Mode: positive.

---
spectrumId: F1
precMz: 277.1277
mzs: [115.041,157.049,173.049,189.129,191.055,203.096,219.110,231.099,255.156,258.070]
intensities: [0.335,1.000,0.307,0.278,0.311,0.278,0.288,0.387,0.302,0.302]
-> Tentatively Triethyl citrate, CCOC(=O)CC(O)(CC(=O)OCC)C(=O)OCC (C12H20O7, [M+H]+). Much of the strong signal is not assigned to this ion. It comes off at 5.0 min.

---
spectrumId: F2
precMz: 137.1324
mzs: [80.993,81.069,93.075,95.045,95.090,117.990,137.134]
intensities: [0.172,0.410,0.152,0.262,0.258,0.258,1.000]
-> Neutral losses: C4H8 to 81.069. The ion is C10H17+. It comes off at 5.0 min.

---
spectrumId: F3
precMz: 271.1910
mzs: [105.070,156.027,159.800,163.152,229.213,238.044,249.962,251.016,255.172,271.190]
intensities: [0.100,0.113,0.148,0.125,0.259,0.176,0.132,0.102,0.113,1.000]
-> Ion formula probably C15H27O4+. Another ion of the same compound would help confirm this. Much of the strong signal is not assigned to this ion. It comes off at 5.0 min.

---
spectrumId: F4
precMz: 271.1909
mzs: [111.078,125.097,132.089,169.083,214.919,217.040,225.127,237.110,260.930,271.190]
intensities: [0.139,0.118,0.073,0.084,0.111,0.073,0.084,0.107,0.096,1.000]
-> Ion formula probably C15H27O4+. Another ion of the same compound would help confirm this. It comes off at 5.1 min.

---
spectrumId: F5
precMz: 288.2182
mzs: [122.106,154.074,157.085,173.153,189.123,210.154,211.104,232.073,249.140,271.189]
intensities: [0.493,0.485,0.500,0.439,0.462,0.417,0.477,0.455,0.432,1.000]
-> Neutral losses: NH3 to 271.189. Fragments: 271.189 C15H27O4+, 173.153 C10H21O2+, 157.085 C8H13O3+. Ion formula probably C15H30NO4+. Much of the strong signal is not assigned to this ion. It comes off at 5.1 min.

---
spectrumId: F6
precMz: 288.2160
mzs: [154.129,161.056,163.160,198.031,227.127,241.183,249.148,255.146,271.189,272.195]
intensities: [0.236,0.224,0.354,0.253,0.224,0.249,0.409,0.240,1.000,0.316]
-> Neutral losses: NH3 to 271.189. Ion formula probably C15H30NO4+. A better scan would help confirm this. Much of the strong signal is not assigned to this ion. It comes off at 5.1 min.

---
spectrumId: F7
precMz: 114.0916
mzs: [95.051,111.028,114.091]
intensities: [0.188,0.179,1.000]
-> The ion is C6H12NO+. A better scan would help confirm this. It comes off at 5.1 min.

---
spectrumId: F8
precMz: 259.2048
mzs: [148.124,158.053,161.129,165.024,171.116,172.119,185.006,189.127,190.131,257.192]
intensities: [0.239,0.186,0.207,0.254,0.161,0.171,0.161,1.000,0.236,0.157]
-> Ranked ion formulas (unconfirmed): C18H27O+ (31% of fragment height). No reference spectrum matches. It comes off at 5.2 min.

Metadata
Study organism: Homo sapiens
MS platform: maXis
Study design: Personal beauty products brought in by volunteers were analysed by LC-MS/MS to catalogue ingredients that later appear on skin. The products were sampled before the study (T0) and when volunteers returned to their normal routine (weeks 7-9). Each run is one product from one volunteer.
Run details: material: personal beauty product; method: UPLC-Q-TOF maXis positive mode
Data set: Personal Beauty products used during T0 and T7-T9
